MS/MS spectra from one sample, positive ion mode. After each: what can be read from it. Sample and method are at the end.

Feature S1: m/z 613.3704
613.372[100](C34H54NaO8+ precursor) 611.597[10] 610.309[20] 554.357[27] 553.353[29] 550.288[17] 529.347[18] 525.306[11] 521.731[11] 493.325[23] 475.331[10] 410.279[10] 390.717[12] 389.223[12] 389.157[11] 376.193[18] 365.253[12](C18H37O7+) 350.222[10] 347.184[11] 338.934[10] 328.179[14] 328.143[11] 324.075[11] 317.172[16] 301.178[11] 299.202[11](C20H27O2+) 284.127[10] 277.178[10] 247.105[10] 241.112[13] 220.226[12] 199.091[10] 199.026[10] 158.114[10] 141.127[11](C9H17O+) 105.071[10](C8H9+)
Annotation: Tentative composition C34H54NaO8+. RT 5.9 min.

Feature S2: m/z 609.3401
609.343[100](C34H50NaO8+ precursor) 607.328[4] 590.434[4] 550.320[17] 549.318[45] 526.329[6] 526.256[4] 525.310[6] 512.212[3] 491.304[3] 490.301[7] 489.348[4] 489.297[26] 423.268[4] 410.271[4] 397.184[3] 372.082[3] 353.869[3] 342.218[4] 341.212[3] 337.172[5] 331.190[3] 330.140[3] 294.891[3] 294.038[4] 283.115[3] 271.113[3] 270.314[5] 248.164[3] 238.119[3] 233.082[3](C13H13O4+) 220.930[4] 195.007[4] 167.108[3](C10H15O2+) 149.137[4] 147.114[3]
Annotation: Tentative composition C34H50NaO8+. RT 6.9 min.

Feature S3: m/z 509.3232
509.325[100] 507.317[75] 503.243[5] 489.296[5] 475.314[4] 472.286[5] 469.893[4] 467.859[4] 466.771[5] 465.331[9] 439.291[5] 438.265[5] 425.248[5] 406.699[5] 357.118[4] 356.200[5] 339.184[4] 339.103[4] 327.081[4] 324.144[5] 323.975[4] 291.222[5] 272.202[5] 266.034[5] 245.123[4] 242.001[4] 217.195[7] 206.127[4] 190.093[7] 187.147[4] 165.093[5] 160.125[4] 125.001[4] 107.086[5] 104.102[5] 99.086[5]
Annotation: Tentative composition C30H46NaO5+. This ion alone may not settle the call. RT 6.9 min.

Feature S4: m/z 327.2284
311.242[34] 236.161[28] 227.189[26] 219.138[27](C14H19O2+) 215.179[34] 191.105[25] 187.149[43](C14H19+) 185.126[61] 175.146[52] 175.116[49] 173.134[72](C13H17+) 171.118[34](C13H15+) 161.133[36](C12H17+) 159.116[45](C12H15+) 159.079[33] 157.100[26] 155.085[30](C12H11+) 149.129[70] 149.099[30] 147.115[36] 145.101[81](C11H13+) 143.085[38] 141.069[38](C11H9+) 135.116[46] 135.081[44](C9H11O+) 133.102[100](C10H13+) 131.085[61](C10H11+) 129.072[85] 121.102[61](C9H13+) 119.085[94](C9H11+) 117.071[55](C9H9+) 115.052[26] 109.104[41] 107.087[56] 105.070[62](C8H9+) 93.074[35]
Annotation: Tentative composition C20H32NaO2+. RT 7.8 min.

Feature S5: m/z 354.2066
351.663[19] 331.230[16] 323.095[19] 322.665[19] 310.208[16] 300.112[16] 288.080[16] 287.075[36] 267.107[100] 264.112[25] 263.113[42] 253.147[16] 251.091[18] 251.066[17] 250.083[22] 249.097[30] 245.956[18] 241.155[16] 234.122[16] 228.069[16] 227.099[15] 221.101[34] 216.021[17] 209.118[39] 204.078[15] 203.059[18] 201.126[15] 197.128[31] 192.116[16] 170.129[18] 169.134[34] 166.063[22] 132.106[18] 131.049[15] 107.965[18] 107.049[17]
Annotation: Tentative composition C22H28NO3+. Much of the strong signal is not assigned to this ion. RT 3.3 min.

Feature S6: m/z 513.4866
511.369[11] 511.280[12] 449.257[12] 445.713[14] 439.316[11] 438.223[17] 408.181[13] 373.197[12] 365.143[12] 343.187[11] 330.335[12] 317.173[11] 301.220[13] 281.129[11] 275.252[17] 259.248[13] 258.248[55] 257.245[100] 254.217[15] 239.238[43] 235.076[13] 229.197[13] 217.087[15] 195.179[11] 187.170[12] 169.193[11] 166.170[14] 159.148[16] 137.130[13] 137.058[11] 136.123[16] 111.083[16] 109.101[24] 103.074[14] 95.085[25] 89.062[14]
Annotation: Tentative composition C32H65O4+. Much of the strong signal is not assigned to this ion. RT 8.3 min.

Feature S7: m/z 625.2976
625.302[100](C33H46NaO10+ precursor) 622.051[8] 596.207[7] 587.873[8] 566.281[10] 565.277[8] 555.308[6] 529.351[6] 523.056[8] 521.209[10] 512.022[6] 505.281[6] 498.673[6] 464.241[7] 462.233[12] 460.493[7] 460.356[7] 451.213[7] 449.118[7] 445.217[6] 417.998[7] 404.231[6] 384.265[6] 381.352[7] 363.688[7] 357.208[7] 350.992[7] 332.216[10] 298.288[7] 288.921[6] 230.990[6] 201.126[6] 198.973[8](C3H3O10+) 145.099[6] 107.053[7] 104.114[8]
Annotation: Tentative composition C33H46NaO10+. RT 5.4 min.

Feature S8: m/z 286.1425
259.165[12] 258.146[49](C16H20NO2+ (loss of CO)) 246.152[13] 243.119[13] 240.230[13] 240.136[44](C16H18NO+ (loss of CH2O2)) 237.015[12] 213.140[14] 212.143[46](C15H18N+ (loss of C2H2O3)) 199.131[32] 197.134[25](C15H17+ (loss of C2H3NO3)) 184.121[18] 183.116[100](C14H15+) 171.120[22] 169.123[12] 168.092[49] 164.065[11] 158.102[12] 157.102[40](C12H13+) 156.089[14] 155.087[37](C12H11+) 153.070[22](C12H9+) 152.033[12](C7H6NO3+) 145.099[13](C11H13+) 143.081[21] 142.072[19] 141.068[17](C11H9+) 140.990[13] 140.004[13] 137.102[12] 133.103[13](C10H13+) 119.088[20] 106.061[11] 103.120[13] 103.056[13] 98.975[13]
Annotation: Tentative composition C17H20NO3+. RT 5.1 min.

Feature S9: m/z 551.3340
551.333[72](C32H48NaO6+ precursor) 507.350[3] 493.314[10] 492.314[33] 491.312[100](C30H44NaO4+ (loss of C2H4O2)) 447.329[4](C31H43O2+) 341.199[4] 340.198[5] 339.195[6] 321.226[3] 298.183[4] 297.219[3] 297.180[11] 293.188[4] 261.158[3] 253.208[3] 245.114[3] 145.102[3] 133.086[3] 121.102[3]
Annotation: Tentative composition C32H48NaO6+. RT 7.3 min.

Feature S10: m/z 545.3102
407.259[20] 391.246[11](C23H35O5+) 389.248[21](C20H37O7+) 289.214[8](C19H29O2+) 271.204[14](C19H27O+) 269.185[12] 269.155[10](C18H21O2+) 253.194[9](C19H25+) 243.139[12](C16H19O2+) 241.201[10] 227.182[14] 221.152[22](C14H21O2+) 217.162[9] 217.122[8](C14H17O2+) 204.149[11] 204.110[23] 203.142[21](C14H19O+) 203.105[100](C13H15O2+) 201.096[8] 199.149[10](C15H19+) 189.088[8](C12H13O2+) 185.132[12](C14H17+) 184.073[16] 175.148[11](C13H19+) 175.112[11](C12H15O+) 175.074[26](C11H11O2+) 163.076[18](C10H11O2+) 161.057[16] 159.114[10] 151.071[9] 145.102[10](C11H13+) 137.059[78](C8H9O2+) 135.115[8](C10H15+) 133.100[18](C10H13+) 119.087[12](C9H11+) 104.107[13]
Annotation: Tentative composition C31H45O8+. This ion alone may not settle the call. RT 5.9 min.

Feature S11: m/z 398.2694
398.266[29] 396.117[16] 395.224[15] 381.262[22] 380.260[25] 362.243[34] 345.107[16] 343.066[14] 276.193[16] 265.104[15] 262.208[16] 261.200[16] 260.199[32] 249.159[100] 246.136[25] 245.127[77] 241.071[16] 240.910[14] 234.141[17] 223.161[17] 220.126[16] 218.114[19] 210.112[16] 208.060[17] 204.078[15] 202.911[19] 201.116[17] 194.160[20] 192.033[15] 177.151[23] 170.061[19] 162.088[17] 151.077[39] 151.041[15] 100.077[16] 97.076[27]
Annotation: Tentative composition C25H36NO3+. A better scan would help confirm this. Much of the strong signal is not assigned to this ion. RT 4.0 min.

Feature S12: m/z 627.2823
627.283[100](C35H39N4O7+ precursor) 611.286[17] 610.284[42] 609.277[83] 597.245[16] 591.268[17] 585.309[16] 583.310[21] 569.343[12] 566.280[11] 566.180[11] 565.278[22](C34H37N4O4+ (loss of CH2O3)) 543.344[17] 540.272[32] 539.815[12] 539.264[58](C32H35N4O4+ (loss of C3H4O3)) 538.255[30] 536.248[22] 533.256[20] 495.280[11] 492.283[13] 491.280[14] 466.234[14] 401.263[11] 345.847[12] 331.212[13] 314.016[12] 310.177[12] 299.165[13](C19H23O3+) 288.919[12] 201.008[13] 185.012[11] 170.992[12] 165.051[12](C4H9N2O5+) 153.019[13](C7H5O4+) 145.099[22](C6H13N2O2+)
Annotation: Tentative composition C35H39N4O7+. RT 6.4 min.

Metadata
Source given for the study: Scleractinia
MS platform: maXis
Preparation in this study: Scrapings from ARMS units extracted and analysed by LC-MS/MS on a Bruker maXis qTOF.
Study design: Scrapings from autonomous reef monitoring structures (ARMS) deployed around Papua New Guinea along a known pH gradient were profiled by LC-MS. The study aims to relate the metabolomes of the reef communities to the pH gradient.
Material: ARMS unit scrapings
Setting: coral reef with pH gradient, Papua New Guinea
Method: maXis qTOF LC-MS
Study: Papua New Guinea pH gradient ARMS
Tags: marine, coral, ARMS
